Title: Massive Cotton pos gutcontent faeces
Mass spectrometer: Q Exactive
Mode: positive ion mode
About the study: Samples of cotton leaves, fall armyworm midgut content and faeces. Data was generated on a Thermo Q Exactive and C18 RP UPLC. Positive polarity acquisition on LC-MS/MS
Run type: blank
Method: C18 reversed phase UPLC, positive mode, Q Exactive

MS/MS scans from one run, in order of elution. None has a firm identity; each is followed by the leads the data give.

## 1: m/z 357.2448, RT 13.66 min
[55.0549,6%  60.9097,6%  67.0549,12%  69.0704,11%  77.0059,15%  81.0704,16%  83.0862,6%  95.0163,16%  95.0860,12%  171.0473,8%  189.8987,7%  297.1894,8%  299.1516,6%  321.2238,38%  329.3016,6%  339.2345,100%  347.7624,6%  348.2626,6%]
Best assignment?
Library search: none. No confident formula. Neutral losses: H2O to 339.2345, 2 H2O to 321.2238. Small ions: 95.0860 C7H11+, 81.0704 C6H9+, 67.0549 C5H7+.

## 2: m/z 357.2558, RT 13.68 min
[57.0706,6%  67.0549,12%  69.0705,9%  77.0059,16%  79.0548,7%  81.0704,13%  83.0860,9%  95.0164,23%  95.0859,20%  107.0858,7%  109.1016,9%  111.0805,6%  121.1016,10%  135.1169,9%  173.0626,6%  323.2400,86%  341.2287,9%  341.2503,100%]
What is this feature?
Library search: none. No confident formula. Small ions: 95.0859 C7H11+, 81.0704 C6H9+, 67.0549 C5H7+.

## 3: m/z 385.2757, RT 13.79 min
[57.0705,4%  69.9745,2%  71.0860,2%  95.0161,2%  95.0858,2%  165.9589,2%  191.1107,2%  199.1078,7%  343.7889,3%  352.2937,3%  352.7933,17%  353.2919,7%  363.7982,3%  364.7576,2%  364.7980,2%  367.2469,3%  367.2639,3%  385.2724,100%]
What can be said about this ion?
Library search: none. No confident formula. Small ions: 95.0858 C7H11+, 71.0860 C5H11+, 57.0705 C4H9+.

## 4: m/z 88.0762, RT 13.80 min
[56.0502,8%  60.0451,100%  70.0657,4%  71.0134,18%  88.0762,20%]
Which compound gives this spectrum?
C4H10NO+; most likely C4H9NO as [M+H]+. No structure assigned.
Ranked candidates for C4H9NO [M+H]+: N-ethylacetamide, CCNC(C)=O: 0.27; Butyramide, CCCC(N)=O: 0.08; not listed: 0.65

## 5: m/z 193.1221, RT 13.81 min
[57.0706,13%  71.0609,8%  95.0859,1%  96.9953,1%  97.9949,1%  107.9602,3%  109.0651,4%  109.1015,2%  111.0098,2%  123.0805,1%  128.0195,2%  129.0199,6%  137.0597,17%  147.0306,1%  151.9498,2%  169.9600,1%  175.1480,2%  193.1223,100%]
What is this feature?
C12H17O2+; most likely C12H16O2 as [M+H]+. No structure assigned.

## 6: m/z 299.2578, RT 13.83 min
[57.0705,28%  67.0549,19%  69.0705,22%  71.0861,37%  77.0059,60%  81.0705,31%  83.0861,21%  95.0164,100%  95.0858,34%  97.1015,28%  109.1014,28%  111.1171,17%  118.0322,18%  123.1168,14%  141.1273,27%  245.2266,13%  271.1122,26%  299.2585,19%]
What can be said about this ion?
The ion is C18H35O3+.
Ranked candidates: 9,10-Dihydroxystearic acid, CCCCCCCCC(O)C(O)CCCCCCCC(=O)O as [M+H-H2O]+: 0.26; FA 18:1+1O, CCCCCCCCC1OC1CCCCCCCC(=O)O as [M+H]+: 0.12; 6,7-dihydroxyoctadecanoic acid, CCCCCCCCCCCC(O)C(O)CCCCC(=O)O as [M+H-H2O]+: 0.03; 7,8-dihydroxy stearic acid, CCCCCCCCCCC(O)C(O)CCCCCC(=O)O as [M+H-H2O]+: 0.03; not listed: 0.56

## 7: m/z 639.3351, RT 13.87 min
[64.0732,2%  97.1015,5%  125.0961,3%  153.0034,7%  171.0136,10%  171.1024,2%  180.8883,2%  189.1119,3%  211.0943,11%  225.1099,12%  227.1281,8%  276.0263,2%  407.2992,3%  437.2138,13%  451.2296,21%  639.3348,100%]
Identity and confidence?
C31H52NaO12+; most likely C31H52O12 as [M+Na]+. No structure assigned. Likely class: Glycerolipids.

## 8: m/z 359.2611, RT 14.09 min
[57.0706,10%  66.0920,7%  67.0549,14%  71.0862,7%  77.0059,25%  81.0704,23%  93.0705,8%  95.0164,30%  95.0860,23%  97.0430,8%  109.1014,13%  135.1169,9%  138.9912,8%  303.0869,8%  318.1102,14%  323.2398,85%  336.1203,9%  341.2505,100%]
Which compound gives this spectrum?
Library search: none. No confident formula. Small ions: 95.0860 C7H11+, 81.0704 C6H9+, 67.0549 C5H7+.

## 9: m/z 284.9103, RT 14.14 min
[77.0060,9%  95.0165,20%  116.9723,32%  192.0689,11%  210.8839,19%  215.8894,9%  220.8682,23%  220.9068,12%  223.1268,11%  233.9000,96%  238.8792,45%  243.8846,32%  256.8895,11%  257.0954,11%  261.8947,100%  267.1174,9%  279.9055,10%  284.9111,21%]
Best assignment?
Reads as inorganic or metal-containing ion.

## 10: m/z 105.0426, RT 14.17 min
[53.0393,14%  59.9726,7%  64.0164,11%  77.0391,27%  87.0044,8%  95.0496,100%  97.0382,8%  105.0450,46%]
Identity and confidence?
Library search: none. No confident formula. Small ions: 53.0393 C4H5+.

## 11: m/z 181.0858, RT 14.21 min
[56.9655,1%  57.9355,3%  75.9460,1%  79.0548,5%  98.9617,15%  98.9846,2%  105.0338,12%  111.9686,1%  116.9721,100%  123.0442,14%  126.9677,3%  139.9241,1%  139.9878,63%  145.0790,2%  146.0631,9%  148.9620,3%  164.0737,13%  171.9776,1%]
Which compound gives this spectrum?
Ion formula probably C10H13O3+. Some main peaks are unassigned, so the spectrum may be mixed.

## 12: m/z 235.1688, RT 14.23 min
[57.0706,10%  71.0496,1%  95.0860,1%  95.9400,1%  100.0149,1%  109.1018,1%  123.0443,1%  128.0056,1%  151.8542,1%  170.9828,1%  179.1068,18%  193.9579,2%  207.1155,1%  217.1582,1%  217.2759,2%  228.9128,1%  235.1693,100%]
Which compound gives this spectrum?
Likely 3,5-Ditert-butyl-4-hydroxybenzaldehyde, CC(C)(C)c1cc(C=O)cc(C(C)(C)C)c1O (C15H22O2, [M+H]+).
Ranked candidates for C15H22O2 [M+H]+: 3,5-Ditert-butyl-4-hydroxybenzaldehyde, CC(C)(C)c1cc(C=O)cc(C(C)(C)C)c1O: 0.85; 3,5-Di-tert-butylsalicylaldehyde, CC(C)(C)c1cc(C=O)c(O)c(C(C)(C)C)c1: 0.06; not listed: 0.09

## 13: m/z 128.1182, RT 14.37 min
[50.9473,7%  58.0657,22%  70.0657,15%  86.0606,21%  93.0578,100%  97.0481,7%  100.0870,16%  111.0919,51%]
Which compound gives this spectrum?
The ion is C6H14N3+.

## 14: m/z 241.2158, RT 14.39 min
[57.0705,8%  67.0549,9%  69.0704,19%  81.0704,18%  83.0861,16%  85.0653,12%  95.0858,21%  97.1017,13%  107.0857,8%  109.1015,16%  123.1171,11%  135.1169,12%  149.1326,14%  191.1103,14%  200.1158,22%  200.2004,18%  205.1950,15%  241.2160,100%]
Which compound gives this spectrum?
The ion is C15H29O2+.

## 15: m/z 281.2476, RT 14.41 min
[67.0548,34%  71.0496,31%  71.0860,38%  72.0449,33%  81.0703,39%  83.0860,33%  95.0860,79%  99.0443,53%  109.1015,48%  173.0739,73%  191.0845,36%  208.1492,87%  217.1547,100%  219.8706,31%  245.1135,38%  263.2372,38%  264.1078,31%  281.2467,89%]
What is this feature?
Ion formula probably C18H33O2+.
